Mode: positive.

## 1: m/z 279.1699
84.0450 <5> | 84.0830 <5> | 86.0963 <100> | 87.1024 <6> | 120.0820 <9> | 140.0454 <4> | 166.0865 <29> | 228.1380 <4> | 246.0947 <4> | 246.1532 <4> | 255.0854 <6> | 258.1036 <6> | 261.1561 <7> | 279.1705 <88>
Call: Tentatively H-Ile-Phe, CCC(C)C(N)C(=O)NC(Cc1ccccc1)C(=O)O or a related isomer (C15H22N2O3, [M+H]+). Class: Carboxylic acids and derivatives. Estimated probability 0.52. Retention 2.5 min.
Possible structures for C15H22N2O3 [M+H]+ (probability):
- H-Ile-Phe, CCC(C)C(N)C(=O)NC(Cc1ccccc1)C(=O)O 0.52
- H-Leu-Phe-OH, CC(C)CC(N)C(=O)NC(Cc1ccccc1)C(=O)O 0.09
- other 0.39
Assigned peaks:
- 279.1705: precursor
- 166.0865: C9H12NO2+ (C6H11NO lost)
- 86.0963: C5H12N+ (C10H11NO3 lost)
- 84.0450: C4H6NO+ (C11H17NO2 lost)

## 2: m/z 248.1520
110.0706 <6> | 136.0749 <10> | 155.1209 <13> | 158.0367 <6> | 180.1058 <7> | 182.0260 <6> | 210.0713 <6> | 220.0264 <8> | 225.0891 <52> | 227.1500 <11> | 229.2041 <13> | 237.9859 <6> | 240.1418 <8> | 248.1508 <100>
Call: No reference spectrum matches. No formula scored well. Retention 2.4 min.

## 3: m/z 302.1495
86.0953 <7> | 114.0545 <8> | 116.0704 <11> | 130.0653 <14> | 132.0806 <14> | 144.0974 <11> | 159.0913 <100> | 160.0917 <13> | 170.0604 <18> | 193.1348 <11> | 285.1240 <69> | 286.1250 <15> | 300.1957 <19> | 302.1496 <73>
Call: Likely trp-pro, NC(Cc1c[nH]c2ccccc12)C(=O)N1CCCC1C(=O)O or a close isomer (C16H19N3O3, [M+H]+). Estimated probability 0.75. Retention 2.4 min.
Possible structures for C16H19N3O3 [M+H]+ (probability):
- trp-pro, NC(Cc1c[nH]c2ccccc12)C(=O)N1CCCC1C(=O)O 0.43
- other 0.57
Assigned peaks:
- 302.1496: precursor
- 285.1240: C16H17N2O3+ (NH3 lost)
- 170.0604: C11H8NO+ (C5H12N2O2 lost)
- 159.0913: C10H11N2+ (C6H9NO3 lost)
- 132.0806: C9H10N+ (C7H10N2O3 lost)
- 130.0653: C9H8N+ (C7H12N2O3 lost)
- 116.0704: C5H10NO2+ (C11H10N2O lost)
- 114.0545: C5H8NO2+ (C11H12N2O lost)
- 86.0953: C5H12N+

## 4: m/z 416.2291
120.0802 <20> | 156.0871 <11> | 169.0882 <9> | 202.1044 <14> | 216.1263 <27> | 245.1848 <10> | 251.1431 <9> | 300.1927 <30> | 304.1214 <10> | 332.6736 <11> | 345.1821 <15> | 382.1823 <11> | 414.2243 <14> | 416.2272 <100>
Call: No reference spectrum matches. No formula scored well. Low-mass fragments fit 120.0802 C8H10N+. Retention 2.5 min.

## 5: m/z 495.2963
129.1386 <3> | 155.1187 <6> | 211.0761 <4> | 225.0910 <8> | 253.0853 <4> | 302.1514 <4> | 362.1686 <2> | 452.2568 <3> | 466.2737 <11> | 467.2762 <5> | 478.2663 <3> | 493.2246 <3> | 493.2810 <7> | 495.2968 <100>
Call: Ion formula C28H39N4O4+; adduct and structure open. This scan alone may not settle the call. Retention 2.4 min.

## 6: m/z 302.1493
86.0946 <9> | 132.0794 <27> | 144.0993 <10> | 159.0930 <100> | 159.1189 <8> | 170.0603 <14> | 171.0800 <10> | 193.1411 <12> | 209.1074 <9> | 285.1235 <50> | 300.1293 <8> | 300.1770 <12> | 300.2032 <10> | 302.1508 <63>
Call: Ion formula C16H20N3O3+; adduct and structure open. Retention 2.4 min.

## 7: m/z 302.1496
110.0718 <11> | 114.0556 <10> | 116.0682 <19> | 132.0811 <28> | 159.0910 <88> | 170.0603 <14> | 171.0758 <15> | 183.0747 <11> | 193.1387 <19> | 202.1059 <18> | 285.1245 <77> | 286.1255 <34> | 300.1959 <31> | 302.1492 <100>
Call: Tentatively trp-pro, NC(Cc1c[nH]c2ccccc12)C(=O)N1CCCC1C(=O)O or a related isomer (C16H19N3O3, [M+H]+). Retention 2.5 min.

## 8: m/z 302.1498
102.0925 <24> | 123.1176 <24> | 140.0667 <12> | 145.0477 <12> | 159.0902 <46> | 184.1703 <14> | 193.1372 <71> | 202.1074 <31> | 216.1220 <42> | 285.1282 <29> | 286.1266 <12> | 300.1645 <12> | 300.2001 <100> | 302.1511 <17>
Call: Tentative composition C16H20N3O3+. This scan alone may not settle the call. Some main peaks are unassigned, so the spectrum may be mixed. Retention 2.5 min.

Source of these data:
Sample origin: Mus musculus
Acquired on: maXis
Preparation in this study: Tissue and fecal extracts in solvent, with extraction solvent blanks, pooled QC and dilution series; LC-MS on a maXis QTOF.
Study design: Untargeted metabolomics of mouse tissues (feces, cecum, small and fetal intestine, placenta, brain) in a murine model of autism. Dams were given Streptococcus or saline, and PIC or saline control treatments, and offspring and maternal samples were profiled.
Title: CalTech murine model autism study
MassIVE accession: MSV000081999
